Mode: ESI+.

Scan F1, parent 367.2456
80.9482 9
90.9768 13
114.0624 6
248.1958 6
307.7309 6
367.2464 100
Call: Tentative composition C21H35O5+. This scan alone may not settle the call. Elutes at 239 s.

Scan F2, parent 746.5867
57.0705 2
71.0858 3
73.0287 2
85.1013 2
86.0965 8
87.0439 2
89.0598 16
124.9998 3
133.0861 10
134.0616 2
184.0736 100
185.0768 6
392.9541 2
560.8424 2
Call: Small ions: 89.0598 C4H9O2+, 86.0965 C5H12N+. Commonly read as 89.0598 (polyethylene glycol unit), though other structures fit. No formula scored well. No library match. Elutes at 281 s.

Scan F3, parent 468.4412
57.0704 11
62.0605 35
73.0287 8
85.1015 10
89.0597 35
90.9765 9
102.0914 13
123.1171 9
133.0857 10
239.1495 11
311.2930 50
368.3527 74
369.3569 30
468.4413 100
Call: [M+H]+ of C29H57NO3; a weak lead is CCCCCCCCCCCCCCCCCC(=O)OCCN1C(C)(C)CC(O)CC1(C)C or something close to it. Elutes at 307 s.
Chance of each structure for C29H57NO3 [M+H]+: 0.39 CCCCCCCCCCCCCCCCCC(=O)OCCN1C(C)(C)CC(O)CC1(C)C | 0.61 none of these

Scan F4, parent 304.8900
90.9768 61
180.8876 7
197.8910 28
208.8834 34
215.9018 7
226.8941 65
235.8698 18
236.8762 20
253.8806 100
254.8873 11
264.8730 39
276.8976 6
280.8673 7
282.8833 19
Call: Reads as inorganic or metal-containing ion. Elutes at 513 s.

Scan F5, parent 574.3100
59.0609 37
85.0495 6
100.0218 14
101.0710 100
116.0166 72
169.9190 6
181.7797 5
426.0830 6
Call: Small ions: 101.0710 C4H9N2O+, 59.0609 C2H7N2+. No formula scored well. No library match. Elutes at 333 s.

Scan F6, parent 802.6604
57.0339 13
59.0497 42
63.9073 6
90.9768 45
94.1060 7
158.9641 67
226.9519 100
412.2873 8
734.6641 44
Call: Small ions: 59.0497 C3H7O+, 57.0339 C3H5O+. No formula scored well. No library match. Elutes at 450 s.

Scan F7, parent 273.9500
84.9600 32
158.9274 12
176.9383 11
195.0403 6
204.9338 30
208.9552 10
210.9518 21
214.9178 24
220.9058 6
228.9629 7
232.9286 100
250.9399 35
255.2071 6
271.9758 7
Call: Reads as inorganic or metal-containing ion. Elutes at 96 s.

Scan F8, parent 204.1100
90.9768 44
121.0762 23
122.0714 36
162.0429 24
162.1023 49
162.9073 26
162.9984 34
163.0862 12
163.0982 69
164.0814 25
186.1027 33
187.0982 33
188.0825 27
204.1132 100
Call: Small ions: 162.1023 C9H12N3+, 121.0762 C7H9N2+. No formula scored well. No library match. Elutes at 402 s.

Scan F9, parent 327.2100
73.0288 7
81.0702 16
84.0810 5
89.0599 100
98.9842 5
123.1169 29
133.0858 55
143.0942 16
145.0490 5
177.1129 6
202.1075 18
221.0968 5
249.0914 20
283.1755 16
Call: Small ions: 123.1169 C9H15+, 89.0599 C4H9O2+, 81.0702 C6H9+. Commonly read as 89.0599 (polyethylene glycol unit), though other structures fit. No formula scored well. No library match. Elutes at 130 s.

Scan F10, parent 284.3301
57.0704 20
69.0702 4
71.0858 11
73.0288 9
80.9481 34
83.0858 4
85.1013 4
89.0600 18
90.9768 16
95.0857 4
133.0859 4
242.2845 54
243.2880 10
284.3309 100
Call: Neutral losses: C3H6 to 242.2845. Small ions: 73.0288 C3H5O2+, 71.0858 C5H11+, 57.0704 C4H9+. No formula scored well. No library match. Elutes at 286 s.

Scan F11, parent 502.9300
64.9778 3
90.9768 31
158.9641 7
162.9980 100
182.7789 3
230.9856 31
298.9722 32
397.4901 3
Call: Reads as inorganic or metal-containing ion. Elutes at 456 s.

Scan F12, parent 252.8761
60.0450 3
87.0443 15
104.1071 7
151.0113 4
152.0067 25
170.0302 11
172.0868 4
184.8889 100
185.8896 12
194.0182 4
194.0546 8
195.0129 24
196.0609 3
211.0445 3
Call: No formula scored well. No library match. Elutes at 316 s.

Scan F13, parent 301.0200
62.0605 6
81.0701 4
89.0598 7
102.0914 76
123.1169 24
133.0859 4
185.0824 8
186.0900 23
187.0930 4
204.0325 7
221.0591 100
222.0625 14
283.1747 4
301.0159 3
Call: Small ions: 89.0598 C4H9O2+, 62.0605 C2H8NO+. No formula scored well. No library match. Elutes at 48 s.

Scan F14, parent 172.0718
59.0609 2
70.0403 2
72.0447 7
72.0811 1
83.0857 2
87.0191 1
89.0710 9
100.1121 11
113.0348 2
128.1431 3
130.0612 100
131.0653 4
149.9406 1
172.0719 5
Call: Neutral losses: C2H2O to 130.0612. Ion C6H10N3O3+, likely [M+H]+ of C6H9N3O3; structure open. This scan alone may not settle the call. Elutes at 319 s.
Chance of each structure for C6H9N3O3 [M+H]+: 0.10 1-[2-(nitromethylidene)imidazolidin-1-yl]ethanone, CC(=O)N1CCNC1=C[N+](=O)[O-] | 0.90 none of these

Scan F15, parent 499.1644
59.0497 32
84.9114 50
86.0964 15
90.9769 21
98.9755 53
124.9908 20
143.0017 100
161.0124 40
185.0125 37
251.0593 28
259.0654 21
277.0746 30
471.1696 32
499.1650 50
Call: Neutral losses: CO to 471.1696. Small ions: 86.0964 C5H12N+, 59.0497 C3H7O+. No formula scored well. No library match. Elutes at 221 s.

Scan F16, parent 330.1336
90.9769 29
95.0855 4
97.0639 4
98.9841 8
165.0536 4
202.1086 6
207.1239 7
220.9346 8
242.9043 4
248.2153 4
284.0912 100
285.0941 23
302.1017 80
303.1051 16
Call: Neutral losses: C2H4 to 302.1017, C2H6O to 284.0912. Ion C18H20NO5+, likely [M+H]+ of C18H19NO5; structure open. This scan alone may not settle the call. Elutes at 173 s.

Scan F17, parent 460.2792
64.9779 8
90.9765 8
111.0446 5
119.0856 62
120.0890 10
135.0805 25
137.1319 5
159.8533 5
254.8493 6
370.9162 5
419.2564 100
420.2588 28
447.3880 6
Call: Small ions: 137.1319 C10H17+, 119.0856 C9H11+. No formula scored well. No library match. Elutes at 297 s.

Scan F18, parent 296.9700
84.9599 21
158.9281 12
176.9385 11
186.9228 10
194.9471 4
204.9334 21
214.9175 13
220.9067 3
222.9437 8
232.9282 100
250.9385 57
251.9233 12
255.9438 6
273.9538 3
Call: Reads as inorganic or metal-containing ion. Elutes at 468 s.

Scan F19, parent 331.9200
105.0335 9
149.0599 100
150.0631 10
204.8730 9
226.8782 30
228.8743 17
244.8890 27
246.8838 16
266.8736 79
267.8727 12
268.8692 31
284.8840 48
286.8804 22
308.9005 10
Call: Reads as inorganic or metal-containing ion. Elutes at 470 s.

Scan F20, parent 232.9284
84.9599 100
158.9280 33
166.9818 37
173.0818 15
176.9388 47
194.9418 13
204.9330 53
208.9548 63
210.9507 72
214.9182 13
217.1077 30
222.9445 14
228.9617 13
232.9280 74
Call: Reads as inorganic or metal-containing ion. Elutes at 9 s.

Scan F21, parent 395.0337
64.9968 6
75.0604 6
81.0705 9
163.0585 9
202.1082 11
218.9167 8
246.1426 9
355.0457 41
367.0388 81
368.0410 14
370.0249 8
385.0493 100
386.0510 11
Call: Neutral losses: CO to 367.0388. Small ions: 81.0705 C6H9+. No formula scored well. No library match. Elutes at 155 s.

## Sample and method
Acquired on: Q Exactive
Sample: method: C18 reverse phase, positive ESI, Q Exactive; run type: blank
